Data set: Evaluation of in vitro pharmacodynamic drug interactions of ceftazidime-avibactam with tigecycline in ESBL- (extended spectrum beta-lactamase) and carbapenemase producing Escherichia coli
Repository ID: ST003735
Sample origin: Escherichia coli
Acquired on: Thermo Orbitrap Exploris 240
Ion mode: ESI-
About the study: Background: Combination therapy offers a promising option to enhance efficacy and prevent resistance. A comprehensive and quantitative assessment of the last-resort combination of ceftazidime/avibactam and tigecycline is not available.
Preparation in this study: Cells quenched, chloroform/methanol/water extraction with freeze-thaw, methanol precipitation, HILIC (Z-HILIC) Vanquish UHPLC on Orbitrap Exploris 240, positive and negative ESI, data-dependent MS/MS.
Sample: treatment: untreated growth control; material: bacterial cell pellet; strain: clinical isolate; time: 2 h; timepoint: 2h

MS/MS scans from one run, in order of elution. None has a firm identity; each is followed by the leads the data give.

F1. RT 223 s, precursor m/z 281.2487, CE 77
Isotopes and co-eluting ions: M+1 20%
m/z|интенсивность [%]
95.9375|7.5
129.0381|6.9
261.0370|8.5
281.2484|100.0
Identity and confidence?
Composition C18H33O2-; not identified further.

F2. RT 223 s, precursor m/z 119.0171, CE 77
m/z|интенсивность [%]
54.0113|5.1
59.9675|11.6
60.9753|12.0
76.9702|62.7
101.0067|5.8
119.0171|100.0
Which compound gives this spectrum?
Best ion formula, uncertain: C4H7O2S-. Likely class: Sulfonyls.
Fragment ions: 119.0171 C4H7O2S- precursor; 101.0067 C4H5OS- loss of H2O; 76.9702 CHO2S- loss of C3H6; 60.9753 CHOS- loss of C3H6O

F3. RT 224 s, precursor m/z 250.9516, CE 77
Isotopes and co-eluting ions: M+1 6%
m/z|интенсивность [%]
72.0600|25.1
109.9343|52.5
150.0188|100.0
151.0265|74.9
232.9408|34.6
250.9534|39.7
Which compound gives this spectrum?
Likely inorganic or metal-containing ion. This scan alone may not settle the call.

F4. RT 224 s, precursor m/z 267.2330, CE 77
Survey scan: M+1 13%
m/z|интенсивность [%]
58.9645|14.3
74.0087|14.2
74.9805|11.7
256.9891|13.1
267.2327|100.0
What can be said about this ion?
Best ion formula, uncertain: C17H31O2-.

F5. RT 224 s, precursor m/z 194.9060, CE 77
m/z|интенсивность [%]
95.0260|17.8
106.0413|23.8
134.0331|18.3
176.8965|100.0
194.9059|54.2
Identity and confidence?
Likely inorganic or metal-containing ion. This scan alone may not settle the call.

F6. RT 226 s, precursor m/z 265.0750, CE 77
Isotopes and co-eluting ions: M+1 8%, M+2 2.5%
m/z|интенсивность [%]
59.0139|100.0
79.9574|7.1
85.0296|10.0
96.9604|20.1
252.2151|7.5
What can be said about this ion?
Composition C10H17O6S-; not identified further. This scan alone may not settle the call.
Fragment ions: 96.9604 HO4S- loss of C10H16O2; 85.0296 C4H5O2- loss of C6H12O4S; 59.0139 C2H3O2-

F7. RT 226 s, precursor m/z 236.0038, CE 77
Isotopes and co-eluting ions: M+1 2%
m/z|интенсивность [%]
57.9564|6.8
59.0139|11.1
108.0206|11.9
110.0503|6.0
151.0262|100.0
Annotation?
No confident match or formula.

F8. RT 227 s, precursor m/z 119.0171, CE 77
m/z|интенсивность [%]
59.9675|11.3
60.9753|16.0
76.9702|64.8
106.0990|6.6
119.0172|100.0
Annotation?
Best ion formula, uncertain: C4H7O2S-. Likely class: Sulfonyls.
Fragment ions: 119.0172 C4H7O2S- precursor; 76.9702 CHO2S- loss of C3H6; 60.9753 CHOS- loss of C3H6O

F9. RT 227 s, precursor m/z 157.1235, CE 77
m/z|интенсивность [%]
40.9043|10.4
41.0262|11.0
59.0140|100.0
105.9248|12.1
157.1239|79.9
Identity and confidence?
Likely formula C9H18O2 ([M-H]-, ion C9H17O2-). The spectrum may be mixed.
Fragment ions: 157.1239 C9H17O2- precursor; 59.0140 C2H3O2- loss of C7H14
Ranked candidates for C9H18O2 [M-H]-: Heptyl acetate, CCCCCCCOC(C)=O 28%; not listed 72%

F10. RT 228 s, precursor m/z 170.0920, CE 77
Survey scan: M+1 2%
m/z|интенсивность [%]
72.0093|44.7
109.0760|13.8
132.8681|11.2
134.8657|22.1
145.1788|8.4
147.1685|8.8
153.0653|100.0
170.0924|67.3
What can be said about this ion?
Neutral losses: NH3 to 153.0653.

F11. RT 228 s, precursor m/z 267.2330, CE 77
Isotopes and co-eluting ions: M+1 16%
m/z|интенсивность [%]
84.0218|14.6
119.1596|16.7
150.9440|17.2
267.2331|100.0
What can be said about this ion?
Best ion formula, uncertain: C17H31O2-.

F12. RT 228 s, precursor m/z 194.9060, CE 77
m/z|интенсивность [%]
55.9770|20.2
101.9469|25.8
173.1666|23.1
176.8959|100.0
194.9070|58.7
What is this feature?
Likely inorganic or metal-containing ion.

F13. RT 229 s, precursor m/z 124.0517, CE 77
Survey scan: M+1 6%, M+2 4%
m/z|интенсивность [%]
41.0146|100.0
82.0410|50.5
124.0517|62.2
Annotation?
Likely formula C5H7N3O ([M-H]-, ion C5H6N3O-).
Fragment ions: 124.0517 C5H6N3O- precursor; 82.0410 C3H4N3- loss of C2H2O

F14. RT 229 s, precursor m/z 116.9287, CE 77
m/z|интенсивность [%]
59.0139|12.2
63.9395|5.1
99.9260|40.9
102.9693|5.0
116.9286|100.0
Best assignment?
Likely inorganic or metal-containing ion.

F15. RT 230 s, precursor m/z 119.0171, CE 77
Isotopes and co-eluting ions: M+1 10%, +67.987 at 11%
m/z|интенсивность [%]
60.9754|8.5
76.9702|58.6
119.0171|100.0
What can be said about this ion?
Best ion formula, uncertain: C4H7O2S-.
Fragment ions: 119.0171 C4H7O2S- precursor; 76.9702 CHO2S- loss of C3H6; 60.9754 CHOS- loss of C3H6O
